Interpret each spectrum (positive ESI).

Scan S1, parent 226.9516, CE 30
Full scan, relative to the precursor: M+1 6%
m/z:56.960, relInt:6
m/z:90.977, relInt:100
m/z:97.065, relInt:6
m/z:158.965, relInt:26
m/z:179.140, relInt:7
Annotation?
Likely inorganic or metal-containing ion. Observed at 1426 s.

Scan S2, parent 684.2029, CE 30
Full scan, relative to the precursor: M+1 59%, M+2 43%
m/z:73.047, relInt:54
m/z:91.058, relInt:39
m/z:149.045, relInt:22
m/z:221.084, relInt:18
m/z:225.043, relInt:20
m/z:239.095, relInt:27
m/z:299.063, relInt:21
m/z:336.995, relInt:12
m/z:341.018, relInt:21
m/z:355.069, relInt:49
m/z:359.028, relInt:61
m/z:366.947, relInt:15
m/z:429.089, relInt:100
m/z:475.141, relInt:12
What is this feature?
Likely siloxane background ion. Observed at 1644 s.

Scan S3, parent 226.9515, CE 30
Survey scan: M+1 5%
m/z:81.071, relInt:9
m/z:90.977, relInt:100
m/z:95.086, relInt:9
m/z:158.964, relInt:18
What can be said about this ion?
Probably not a sample metabolite as such: salt cluster ion, C3H3O6Na4+. Observed at 1499 s.

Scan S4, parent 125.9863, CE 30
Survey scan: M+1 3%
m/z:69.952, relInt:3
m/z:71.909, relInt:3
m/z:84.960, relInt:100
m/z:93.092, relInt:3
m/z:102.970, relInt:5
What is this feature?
Likely inorganic or metal-containing ion. Observed at 1435 s.

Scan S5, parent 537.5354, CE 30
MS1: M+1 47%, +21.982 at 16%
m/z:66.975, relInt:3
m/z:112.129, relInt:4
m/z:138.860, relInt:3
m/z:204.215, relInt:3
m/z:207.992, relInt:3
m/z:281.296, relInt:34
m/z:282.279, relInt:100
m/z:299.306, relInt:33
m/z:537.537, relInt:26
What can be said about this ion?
Likely N-[2-(hexadecanoylamino)ethyl]hexadecanamide, CCCCCCCCCCCCCCCC(=O)NCCNC(=O)CCCCCCCCCCCCCCC or a close isomer (C34H68N2O2, [M+H]+). Class: Fatty Acyls. Observed at 1634 s.
Structure candidates for C34H68N2O2 [M+H]+, most likely first: N-[2-(hexadecanoylamino)ethyl]hexadecanamide, CCCCCCCCCCCCCCCC(=O)NCCNC(=O)CCCCCCCCCCCCCCC 0.72 | 2-hexyl-N-[2-(2-hexyldecanoylamino)ethyl]decanamide, CCCCCCCCC(CCCCCC)C(=O)NCCNC(=O)C(CCCCCC)CCCCCCCC 0.04 | other 0.24
Assigned peaks: m/z 537.537 C34H69N2O2+ (precursor) | m/z 299.306 C18H39N2O+ | m/z 282.279 C18H36NO+ | m/z 281.296 C18H37N2+

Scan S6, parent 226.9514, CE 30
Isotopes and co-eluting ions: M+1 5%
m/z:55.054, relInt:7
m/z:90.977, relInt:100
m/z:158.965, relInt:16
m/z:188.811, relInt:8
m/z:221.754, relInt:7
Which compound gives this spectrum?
Likely inorganic or metal-containing ion. Observed at 1492 s.

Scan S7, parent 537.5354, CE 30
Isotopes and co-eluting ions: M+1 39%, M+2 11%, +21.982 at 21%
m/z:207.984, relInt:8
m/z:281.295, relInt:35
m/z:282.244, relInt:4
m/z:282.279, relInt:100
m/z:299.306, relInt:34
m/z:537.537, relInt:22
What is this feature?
Likely N-[2-(hexadecanoylamino)ethyl]hexadecanamide, CCCCCCCCCCCCCCCC(=O)NCCNC(=O)CCCCCCCCCCCCCCC or a close isomer (C34H68N2O2, [M+H]+). Class: Fatty Acyls. Observed at 1647 s.
Structure candidates for C34H68N2O2 [M+H]+, most likely first: N-[2-(hexadecanoylamino)ethyl]hexadecanamide, CCCCCCCCCCCCCCCC(=O)NCCNC(=O)CCCCCCCCCCCCCCC 0.72 | 2-hexyl-N-[2-(2-hexyldecanoylamino)ethyl]decanamide, CCCCCCCCC(CCCCCC)C(=O)NCCNC(=O)C(CCCCCC)CCCCCCCC 0.04 | other 0.24
Assigned peaks: m/z 537.537 C34H69N2O2+ (precursor) | m/z 299.306 C18H39N2O+ | m/z 282.279 C18H36NO+ | m/z 282.244 C17H32NO2+ | m/z 281.295 C18H37N2+

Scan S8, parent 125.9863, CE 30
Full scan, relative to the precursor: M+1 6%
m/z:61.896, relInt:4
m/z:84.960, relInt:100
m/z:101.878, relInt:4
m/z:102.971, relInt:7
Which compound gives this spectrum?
Likely inorganic or metal-containing ion. Observed at 1498 s.

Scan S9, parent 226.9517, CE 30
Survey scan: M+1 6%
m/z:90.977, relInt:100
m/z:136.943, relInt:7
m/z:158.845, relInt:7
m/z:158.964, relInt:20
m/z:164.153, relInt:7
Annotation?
Likely inorganic or metal-containing ion. Observed at 1473 s.

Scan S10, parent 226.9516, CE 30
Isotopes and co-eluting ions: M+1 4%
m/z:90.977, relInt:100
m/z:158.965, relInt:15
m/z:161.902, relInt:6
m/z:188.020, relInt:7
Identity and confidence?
Likely inorganic or metal-containing ion. Observed at 1451 s.

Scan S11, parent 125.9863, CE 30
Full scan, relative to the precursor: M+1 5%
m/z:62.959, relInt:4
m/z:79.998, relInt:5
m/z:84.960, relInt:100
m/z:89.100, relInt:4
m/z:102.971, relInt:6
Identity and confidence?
Likely inorganic or metal-containing ion. Observed at 1477 s.

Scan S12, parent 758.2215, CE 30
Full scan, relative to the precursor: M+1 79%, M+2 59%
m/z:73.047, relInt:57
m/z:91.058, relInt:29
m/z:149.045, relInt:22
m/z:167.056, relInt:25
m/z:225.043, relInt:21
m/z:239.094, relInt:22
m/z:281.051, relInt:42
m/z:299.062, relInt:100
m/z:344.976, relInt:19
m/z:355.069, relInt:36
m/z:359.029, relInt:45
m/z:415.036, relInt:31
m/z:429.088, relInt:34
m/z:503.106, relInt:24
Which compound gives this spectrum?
Small ions: 149.045 C5H9O5+. Observed at 1648 s.

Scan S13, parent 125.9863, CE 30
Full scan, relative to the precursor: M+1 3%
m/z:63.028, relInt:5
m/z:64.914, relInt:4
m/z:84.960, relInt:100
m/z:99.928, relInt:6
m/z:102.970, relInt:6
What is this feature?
Likely inorganic or metal-containing ion. Observed at 1473 s.

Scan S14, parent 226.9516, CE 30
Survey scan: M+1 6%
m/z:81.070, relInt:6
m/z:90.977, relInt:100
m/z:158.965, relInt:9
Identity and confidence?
Probably not a sample metabolite as such: salt cluster ion, C3H3O6Na4+. A better scan would help confirm this. Observed at 1464 s.

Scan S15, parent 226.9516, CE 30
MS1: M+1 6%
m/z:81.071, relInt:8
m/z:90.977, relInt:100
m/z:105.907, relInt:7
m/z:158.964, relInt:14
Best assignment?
Likely inorganic or metal-containing ion. Observed at 1483 s.

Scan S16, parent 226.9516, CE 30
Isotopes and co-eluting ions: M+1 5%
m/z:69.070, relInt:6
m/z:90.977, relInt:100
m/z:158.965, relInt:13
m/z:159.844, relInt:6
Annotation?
Likely inorganic or metal-containing ion. Observed at 1447 s.

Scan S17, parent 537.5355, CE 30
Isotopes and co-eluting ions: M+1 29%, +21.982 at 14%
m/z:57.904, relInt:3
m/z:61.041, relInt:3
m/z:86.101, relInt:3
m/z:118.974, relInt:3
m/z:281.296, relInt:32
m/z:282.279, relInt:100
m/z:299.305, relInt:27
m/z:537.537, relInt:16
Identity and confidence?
Likely N-[2-(hexadecanoylamino)ethyl]hexadecanamide, CCCCCCCCCCCCCCCC(=O)NCCNC(=O)CCCCCCCCCCCCCCC or a close isomer (C34H68N2O2, [M+H]+). Class: Fatty Acyls. Observed at 1630 s.
Structure candidates for C34H68N2O2 [M+H]+, most likely first: N-[2-(hexadecanoylamino)ethyl]hexadecanamide, CCCCCCCCCCCCCCCC(=O)NCCNC(=O)CCCCCCCCCCCCCCC 0.72 | 2-hexyl-N-[2-(2-hexyldecanoylamino)ethyl]decanamide, CCCCCCCCC(CCCCCC)C(=O)NCCNC(=O)C(CCCCCC)CCCCCCCC 0.04 | other 0.24
Assigned peaks: m/z 537.537 C34H69N2O2+ (precursor) | m/z 299.305 C18H39N2O+ | m/z 282.279 C18H36NO+ | m/z 281.296 C18H37N2+

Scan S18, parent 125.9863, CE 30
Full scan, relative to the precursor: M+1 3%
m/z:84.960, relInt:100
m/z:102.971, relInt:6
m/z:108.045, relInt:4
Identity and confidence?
Probably not a sample metabolite as such: calcium adduct ion, CaC3H4NO2+. Observed at 1460 s.

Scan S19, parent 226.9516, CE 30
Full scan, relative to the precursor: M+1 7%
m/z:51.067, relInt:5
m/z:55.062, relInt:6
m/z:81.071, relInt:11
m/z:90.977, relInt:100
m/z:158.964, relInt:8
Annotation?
Likely inorganic or metal-containing ion. Observed at 1430 s.

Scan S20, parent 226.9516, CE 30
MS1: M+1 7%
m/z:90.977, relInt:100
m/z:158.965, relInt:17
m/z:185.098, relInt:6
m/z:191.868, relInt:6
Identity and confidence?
Likely inorganic or metal-containing ion. Observed at 1418 s.

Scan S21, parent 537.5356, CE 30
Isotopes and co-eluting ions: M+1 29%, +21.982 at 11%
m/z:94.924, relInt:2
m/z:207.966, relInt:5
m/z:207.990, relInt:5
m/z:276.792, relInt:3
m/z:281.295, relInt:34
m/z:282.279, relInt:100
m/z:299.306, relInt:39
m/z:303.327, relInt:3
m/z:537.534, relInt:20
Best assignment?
Likely N-[2-(hexadecanoylamino)ethyl]hexadecanamide, CCCCCCCCCCCCCCCC(=O)NCCNC(=O)CCCCCCCCCCCCCCC or a close isomer (C34H68N2O2, [M+H]+). Class: Fatty Acyls. Observed at 1643 s.
Structure candidates for C34H68N2O2 [M+H]+, most likely first: N-[2-(hexadecanoylamino)ethyl]hexadecanamide, CCCCCCCCCCCCCCCC(=O)NCCNC(=O)CCCCCCCCCCCCCCC 0.72 | 2-hexyl-N-[2-(2-hexyldecanoylamino)ethyl]decanamide, CCCCCCCCC(CCCCCC)C(=O)NCCNC(=O)C(CCCCCC)CCCCCCCC 0.04 | other 0.24
Assigned peaks: m/z 537.534 C34H69N2O2+ (precursor) | m/z 299.306 C18H39N2O+ | m/z 282.279 C18H36NO+ | m/z 281.295 C18H37N2+

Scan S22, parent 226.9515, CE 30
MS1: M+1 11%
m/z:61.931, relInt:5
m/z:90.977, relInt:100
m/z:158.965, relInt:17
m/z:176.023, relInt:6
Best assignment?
Likely inorganic or metal-containing ion. Observed at 1459 s.

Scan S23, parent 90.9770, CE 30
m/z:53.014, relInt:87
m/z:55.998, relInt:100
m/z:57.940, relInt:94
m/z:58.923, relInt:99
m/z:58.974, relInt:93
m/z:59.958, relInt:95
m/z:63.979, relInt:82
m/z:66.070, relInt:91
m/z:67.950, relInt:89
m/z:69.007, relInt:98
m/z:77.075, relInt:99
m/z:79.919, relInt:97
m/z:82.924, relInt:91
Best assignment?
Likely inorganic or metal-containing ion. Observed at 1440 s.

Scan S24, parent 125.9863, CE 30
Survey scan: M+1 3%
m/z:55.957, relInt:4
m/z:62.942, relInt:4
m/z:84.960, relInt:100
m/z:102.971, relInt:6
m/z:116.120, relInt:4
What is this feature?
Likely inorganic or metal-containing ion. Observed at 1469 s.

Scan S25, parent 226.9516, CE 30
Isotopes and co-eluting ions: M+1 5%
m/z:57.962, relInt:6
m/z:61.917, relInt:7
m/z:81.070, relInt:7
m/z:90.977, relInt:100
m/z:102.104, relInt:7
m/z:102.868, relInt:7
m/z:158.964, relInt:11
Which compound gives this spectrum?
Probably not a sample metabolite as such: salt cluster ion, C3H3O6Na4+. Observed at 1468 s.

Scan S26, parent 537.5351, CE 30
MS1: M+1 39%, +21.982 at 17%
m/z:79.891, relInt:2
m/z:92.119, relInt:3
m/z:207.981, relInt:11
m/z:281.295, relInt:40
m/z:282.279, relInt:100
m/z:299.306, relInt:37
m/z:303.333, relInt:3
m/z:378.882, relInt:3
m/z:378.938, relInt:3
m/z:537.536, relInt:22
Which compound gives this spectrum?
Likely N-[2-(hexadecanoylamino)ethyl]hexadecanamide, CCCCCCCCCCCCCCCC(=O)NCCNC(=O)CCCCCCCCCCCCCCC or a close isomer (C34H68N2O2, [M+H]+). Class: Fatty Acyls. Observed at 1639 s.
Structure candidates for C34H68N2O2 [M+H]+, most likely first: N-[2-(hexadecanoylamino)ethyl]hexadecanamide, CCCCCCCCCCCCCCCC(=O)NCCNC(=O)CCCCCCCCCCCCCCC 0.72 | 2-hexyl-N-[2-(2-hexyldecanoylamino)ethyl]decanamide, CCCCCCCCC(CCCCCC)C(=O)NCCNC(=O)C(CCCCCC)CCCCCCCC 0.04 | other 0.24
Assigned peaks: m/z 537.536 C34H69N2O2+ (precursor) | m/z 299.306 C18H39N2O+ | m/z 282.279 C18H36NO+ | m/z 281.295 C18H37N2+

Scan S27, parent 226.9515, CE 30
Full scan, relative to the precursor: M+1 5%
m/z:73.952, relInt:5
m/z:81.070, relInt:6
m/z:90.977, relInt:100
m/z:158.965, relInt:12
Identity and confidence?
Likely inorganic or metal-containing ion. Observed at 1439 s.

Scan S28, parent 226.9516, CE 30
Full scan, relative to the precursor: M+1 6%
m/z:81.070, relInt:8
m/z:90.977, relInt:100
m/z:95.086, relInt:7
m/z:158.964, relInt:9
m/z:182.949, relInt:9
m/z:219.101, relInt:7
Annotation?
Probably not a sample metabolite as such: salt cluster ion, C3H3O6Na4+. Observed at 1478 s.

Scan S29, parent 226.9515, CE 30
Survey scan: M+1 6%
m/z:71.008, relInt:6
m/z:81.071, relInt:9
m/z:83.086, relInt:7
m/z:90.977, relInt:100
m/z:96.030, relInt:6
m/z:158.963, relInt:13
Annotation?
Probably not a sample metabolite as such: salt cluster ion, C3H3O6Na4+. Observed at 1434 s.

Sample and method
Instrument: Thermo Q Exactive HF hybrid Orbitrap
Run type: pooled QC
Run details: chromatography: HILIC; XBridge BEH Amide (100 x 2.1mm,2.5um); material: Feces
Study: Short-term alterations in dietary amino acids override host genetic susceptibility and reveal mechanisms of Salmonella Typhimurium small intestine colonization
Repository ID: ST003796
